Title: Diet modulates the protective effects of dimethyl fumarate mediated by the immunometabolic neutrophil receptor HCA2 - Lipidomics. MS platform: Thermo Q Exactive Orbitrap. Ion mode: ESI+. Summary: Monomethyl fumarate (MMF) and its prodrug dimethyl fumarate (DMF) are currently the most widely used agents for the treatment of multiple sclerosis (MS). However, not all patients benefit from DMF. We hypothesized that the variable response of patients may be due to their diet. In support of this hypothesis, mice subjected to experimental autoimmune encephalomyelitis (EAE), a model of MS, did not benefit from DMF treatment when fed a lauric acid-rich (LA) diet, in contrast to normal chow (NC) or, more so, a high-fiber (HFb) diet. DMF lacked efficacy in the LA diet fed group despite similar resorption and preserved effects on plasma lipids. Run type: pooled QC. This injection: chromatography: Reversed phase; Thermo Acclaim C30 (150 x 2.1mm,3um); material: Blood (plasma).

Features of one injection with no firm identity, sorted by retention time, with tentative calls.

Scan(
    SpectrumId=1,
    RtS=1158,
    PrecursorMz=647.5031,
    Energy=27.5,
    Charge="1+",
    data={56.9887: 0.081, 67.0546: (0.300, "C5H7+"), 79.0545: (0.145, "C6H7+"), 81.0703: (0.250, "C6H9+"), 91.9522: 1.000, 93.0704: (0.242, "C7H9+"), 95.0858: (0.117, "C7H11+"), 105.0701: (0.126, "C8H9+"), 109.1018: (0.193, "C8H13+"), 123.1170: (0.130, "C9H15+")}
)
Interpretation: Tentative composition C43H67O4+. This scan alone may not settle the call. Confidence 0.86.

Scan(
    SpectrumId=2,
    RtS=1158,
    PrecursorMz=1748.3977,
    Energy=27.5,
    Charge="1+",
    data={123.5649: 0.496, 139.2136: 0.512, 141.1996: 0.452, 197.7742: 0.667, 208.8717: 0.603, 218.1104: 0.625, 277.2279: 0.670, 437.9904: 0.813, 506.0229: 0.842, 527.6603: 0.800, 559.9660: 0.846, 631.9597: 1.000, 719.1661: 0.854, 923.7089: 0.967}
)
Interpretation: Tentative composition C112H188NaO12+. This ion alone may not settle the call. Some main peaks are unassigned, so the spectrum may be mixed.

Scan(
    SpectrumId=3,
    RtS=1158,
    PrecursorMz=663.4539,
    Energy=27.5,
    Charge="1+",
    data={57.0028: 0.085, 80.0634: 0.087, 91.9483: 0.193, 91.9542: 0.204, 104.9432: 0.090, 117.0096: 0.115, 130.9334: 0.085, 144.8468: 0.101, 168.8399: 0.096, 339.7177: 0.101, 414.8677: 0.103, 439.2053: (0.185, "C26H32O4P+"), 495.2668: (1.000, "C30H40O4P+"), 551.3359: 0.530, 551.4047: 0.101, 552.1245: 0.146}
)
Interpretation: Likely Tris(2,4-di-tert-butylphenyl)phosphate, CC(C)(C)c1ccc(OP(=O)(Oc2ccc(C(C)(C)C)cc2C(C)(C)C)Oc2ccc(C(C)(C)C)cc2C(C)(C)C)c(C(C)(C)C)c1 (C42H63O4P, [M+H]+). This scan alone may not settle the call. Confidence 0.74.
Possible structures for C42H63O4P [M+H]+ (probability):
- 74% Tris(2,4-di-tert-butylphenyl)phosphate, CC(C)(C)c1ccc(OP(=O)(Oc2ccc(C(C)(C)C)cc2C(C)(C)C)Oc2ccc(C(C)(C)C)cc2C(C)(C)C)c(C(C)(C)C)c1
- 4% tris(3,5-ditert-butylphenyl) phosphate, CC(C)(C)c1cc(OP(=O)(Oc2cc(C(C)(C)C)cc(C(C)(C)C)c2)Oc2cc(C(C)(C)C)cc(C(C)(C)C)c2)cc(C(C)(C)C)c1
- 22% not listed

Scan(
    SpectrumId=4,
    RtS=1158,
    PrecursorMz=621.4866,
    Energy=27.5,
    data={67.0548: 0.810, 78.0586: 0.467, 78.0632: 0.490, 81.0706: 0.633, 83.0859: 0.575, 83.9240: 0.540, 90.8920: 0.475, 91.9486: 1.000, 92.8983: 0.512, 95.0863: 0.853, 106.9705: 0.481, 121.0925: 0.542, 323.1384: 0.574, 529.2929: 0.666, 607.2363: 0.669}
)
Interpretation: Tentative composition C41H65O4+. This scan alone may not settle the call. Some main peaks are unassigned, so the spectrum may be mixed.

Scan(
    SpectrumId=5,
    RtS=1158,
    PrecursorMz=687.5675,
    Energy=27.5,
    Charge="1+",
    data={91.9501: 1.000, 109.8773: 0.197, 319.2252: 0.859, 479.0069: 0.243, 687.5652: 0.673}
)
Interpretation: Tentative composition C45H76NaO3+. This scan alone may not settle the call.

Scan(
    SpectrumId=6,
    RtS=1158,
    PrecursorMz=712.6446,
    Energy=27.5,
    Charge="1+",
    data={53.9590: 0.198, 57.0704: (0.211, "C4H9+"), 71.0857: (0.365, "C5H11+"), 91.9506: 1.000, 95.0861: (0.283, "C7H11+"), 183.1755: (0.291, "C12H23O+"), 278.2328: (0.318, "C14H32NO4+"), 339.6984: 0.294, 395.0256: 0.265, 439.3770: (0.380, "C27H51O4+"), 467.4111: (0.475, "C29H55O4+"), 495.4432: (0.442, "C31H59O4+"), 696.4511: 0.325}
)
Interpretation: The ion is C43H86NO6+. Confidence 0.99.

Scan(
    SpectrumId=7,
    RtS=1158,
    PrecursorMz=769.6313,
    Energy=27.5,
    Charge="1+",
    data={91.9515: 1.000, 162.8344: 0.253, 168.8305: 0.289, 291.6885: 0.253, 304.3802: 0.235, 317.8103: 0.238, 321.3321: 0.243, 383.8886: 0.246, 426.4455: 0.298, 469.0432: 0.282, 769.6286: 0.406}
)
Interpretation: Tentative composition C47H86NaO6+. This ion alone may not settle the call. Some main peaks are unassigned, so the spectrum may be mixed.

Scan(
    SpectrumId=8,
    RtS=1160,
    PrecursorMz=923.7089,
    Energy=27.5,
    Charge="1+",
    data={67.0546: (0.042, "C5H7+"), 69.0704: (0.041, "C5H9+"), 81.0701: (0.085, "C6H9+"), 91.9524: 0.088, 93.0705: (0.046, "C7H9+"), 95.0861: (0.060, "C7H11+"), 133.1019: (0.039, "C10H13+"), 135.1177: (0.040, "C10H15+"), 311.2604: (0.040, "C19H35O3+"), 351.2321: 0.060, 573.4893: 0.098, 595.4716: 0.147, 619.4727: 0.176, 621.4915: 0.050, 643.4722: 0.107, 647.5059: 0.055, 669.4867: 0.206, 923.7133: (1.000, "precursor")}
)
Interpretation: C59H96NaO6+; most likely C59H96O6 as [M+Na]+. No structure assigned. Confidence 0.86.

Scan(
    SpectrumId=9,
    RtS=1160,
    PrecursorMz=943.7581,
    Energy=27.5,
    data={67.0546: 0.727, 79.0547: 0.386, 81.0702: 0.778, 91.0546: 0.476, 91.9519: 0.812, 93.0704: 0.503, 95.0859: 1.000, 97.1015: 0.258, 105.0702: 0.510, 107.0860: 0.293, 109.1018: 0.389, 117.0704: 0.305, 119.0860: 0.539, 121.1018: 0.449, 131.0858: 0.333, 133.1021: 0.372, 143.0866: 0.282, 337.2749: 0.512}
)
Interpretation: Tentative composition C61H100NO6+.

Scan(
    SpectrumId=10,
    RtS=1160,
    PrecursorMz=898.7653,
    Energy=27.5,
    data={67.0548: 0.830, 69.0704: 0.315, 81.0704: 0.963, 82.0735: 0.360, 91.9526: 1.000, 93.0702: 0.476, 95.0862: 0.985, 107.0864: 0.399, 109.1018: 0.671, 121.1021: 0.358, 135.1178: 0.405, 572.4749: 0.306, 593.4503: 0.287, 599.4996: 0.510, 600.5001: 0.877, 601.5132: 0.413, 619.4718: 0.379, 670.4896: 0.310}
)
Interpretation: Fragments with one fitting formula: 135.1178 C10H15+, 121.1021 C9H13+, 109.1018 C8H13+, 107.0864 C8H11+, 95.0862 C7H11+, 93.0702 C7H9+, 81.0704 C6H9+, 69.0704 C5H9+, 67.0548 C5H7+. The spectrum may be mixed.

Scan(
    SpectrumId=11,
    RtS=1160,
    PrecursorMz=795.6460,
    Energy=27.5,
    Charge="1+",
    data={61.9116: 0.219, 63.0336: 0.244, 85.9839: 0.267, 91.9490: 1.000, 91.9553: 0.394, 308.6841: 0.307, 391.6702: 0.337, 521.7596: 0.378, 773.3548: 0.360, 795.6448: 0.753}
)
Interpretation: The ion is C49H88NaO6+. This scan alone may not settle the call. Some main peaks are unassigned, so the spectrum may be mixed.

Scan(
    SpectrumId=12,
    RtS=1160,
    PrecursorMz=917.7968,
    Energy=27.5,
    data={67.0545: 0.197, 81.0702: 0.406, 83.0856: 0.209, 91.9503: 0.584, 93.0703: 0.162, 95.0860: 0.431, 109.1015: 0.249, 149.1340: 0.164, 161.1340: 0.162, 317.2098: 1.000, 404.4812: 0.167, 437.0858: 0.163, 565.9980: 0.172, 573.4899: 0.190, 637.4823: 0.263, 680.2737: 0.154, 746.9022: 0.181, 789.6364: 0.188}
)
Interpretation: Tentative composition C57H106NO7+. The spectrum may be mixed.

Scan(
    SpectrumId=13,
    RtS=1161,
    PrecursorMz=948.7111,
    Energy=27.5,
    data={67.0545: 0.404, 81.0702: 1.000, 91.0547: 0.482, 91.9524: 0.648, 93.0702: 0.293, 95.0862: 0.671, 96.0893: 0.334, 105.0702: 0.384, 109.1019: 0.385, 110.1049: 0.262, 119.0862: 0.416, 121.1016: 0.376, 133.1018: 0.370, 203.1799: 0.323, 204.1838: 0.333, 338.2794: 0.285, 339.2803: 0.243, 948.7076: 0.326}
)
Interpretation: Fragments with one fitting formula: 133.1018 C10H13+, 121.1016 C9H13+, 119.0862 C9H11+, 109.1019 C8H13+, 105.0702 C8H9+, 95.0862 C7H11+, 93.0702 C7H9+, 91.0547 C7H7+, 81.0702 C6H9+, 67.0545 C5H7+. The spectrum may be mixed.

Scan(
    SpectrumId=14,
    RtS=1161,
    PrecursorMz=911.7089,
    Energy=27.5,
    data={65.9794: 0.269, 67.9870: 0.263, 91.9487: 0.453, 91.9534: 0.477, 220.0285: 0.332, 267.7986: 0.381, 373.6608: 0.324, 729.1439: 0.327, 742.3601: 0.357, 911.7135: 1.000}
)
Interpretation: The ion is C58H96NaO6+. This ion alone may not settle the call. Some main peaks are unassigned, so the spectrum may be mixed.

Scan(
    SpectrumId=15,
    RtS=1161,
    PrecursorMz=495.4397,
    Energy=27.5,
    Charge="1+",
    data={57.0704: (0.428, "C4H9+"), 67.0548: (0.294, "C5H7+"), 71.0859: (0.508, "C5H11+"), 81.0705: (0.189, "C6H9+"), 85.1014: (0.512, "C6H13+"), 91.9516: 1.000, 95.0860: (0.572, "C7H11+"), 109.1016: (0.406, "C8H13+"), 287.1178: 0.200, 407.3700: (0.222, "C30H47+ (loss of CH12O4)"), 495.4449: (0.263, "precursor")}
)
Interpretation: Tentative composition C31H59O4+. Class: Glycerolipids. Confidence 0.77.
